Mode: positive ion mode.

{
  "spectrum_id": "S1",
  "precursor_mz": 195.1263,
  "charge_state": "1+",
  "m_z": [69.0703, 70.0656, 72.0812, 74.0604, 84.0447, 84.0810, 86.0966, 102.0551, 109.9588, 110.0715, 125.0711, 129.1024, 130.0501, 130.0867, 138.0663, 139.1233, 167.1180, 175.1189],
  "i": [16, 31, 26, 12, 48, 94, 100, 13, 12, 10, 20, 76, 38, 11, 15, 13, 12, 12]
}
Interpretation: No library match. No confident formula. Mass differences fit HF to 175.1189. By mass alone: 86.0966 C5H12N+, 84.0810 C5H10N+, 84.0447 C4H6NO+, 72.0812 C4H10N+, 70.0656 C4H8N+. Possible markers: 86.0966 (leucine or isoleucine immonium), 84.0810 (lysine or pipecolate immonium), 84.0447 (glutamate or glutamine fragment). Retention time: 39 s.

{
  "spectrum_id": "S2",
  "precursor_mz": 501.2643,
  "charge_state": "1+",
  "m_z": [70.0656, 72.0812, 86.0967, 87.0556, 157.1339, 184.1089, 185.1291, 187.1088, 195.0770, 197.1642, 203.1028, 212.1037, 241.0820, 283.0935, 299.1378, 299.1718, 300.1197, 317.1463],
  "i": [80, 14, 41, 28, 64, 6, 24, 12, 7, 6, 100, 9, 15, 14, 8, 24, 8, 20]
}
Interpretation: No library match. No confident formula. By mass alone: 157.1339 C8H17N2O+, 87.0556 C3H7N2O+, 86.0967 C5H12N+, 72.0812 C4H10N+, 70.0656 C4H8N+. Possible markers: 86.0967 (leucine or isoleucine immonium), 70.0656 (proline immonium). Retention time: 70 s.

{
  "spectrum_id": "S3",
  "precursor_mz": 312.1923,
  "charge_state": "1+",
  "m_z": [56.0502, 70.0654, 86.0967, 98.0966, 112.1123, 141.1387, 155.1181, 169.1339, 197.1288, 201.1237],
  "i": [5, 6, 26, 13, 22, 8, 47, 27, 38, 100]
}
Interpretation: Ion formula probably C15H26N3O4+. Estimated probability 0.50. Retention time: 183 s.

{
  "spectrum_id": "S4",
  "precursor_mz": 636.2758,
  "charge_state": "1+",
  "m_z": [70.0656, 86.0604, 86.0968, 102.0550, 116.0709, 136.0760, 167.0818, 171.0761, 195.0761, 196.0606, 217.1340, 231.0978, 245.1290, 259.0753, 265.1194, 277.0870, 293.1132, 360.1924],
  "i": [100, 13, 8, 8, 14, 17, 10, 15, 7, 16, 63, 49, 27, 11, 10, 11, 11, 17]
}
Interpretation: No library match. No confident formula. By mass alone: 171.0761 C7H11N2O3+, 136.0760 C8H10NO+, 116.0709 C5H10NO2+, 86.0604 C4H8NO+, 70.0656 C4H8N+. Possible markers: 136.0760 (tyrosine immonium), 70.0656 (proline immonium). Retention time: 263 s.

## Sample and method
Sample origin: Sutterella wadsworthensis
MS platform: Q Exactive
Study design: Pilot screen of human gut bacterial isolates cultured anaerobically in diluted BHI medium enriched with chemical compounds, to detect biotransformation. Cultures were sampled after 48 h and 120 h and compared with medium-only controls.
Extract: methanol-water (1:1)
Setting: anaerobic culture
Medium: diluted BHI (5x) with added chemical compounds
Time: 48 h
Method: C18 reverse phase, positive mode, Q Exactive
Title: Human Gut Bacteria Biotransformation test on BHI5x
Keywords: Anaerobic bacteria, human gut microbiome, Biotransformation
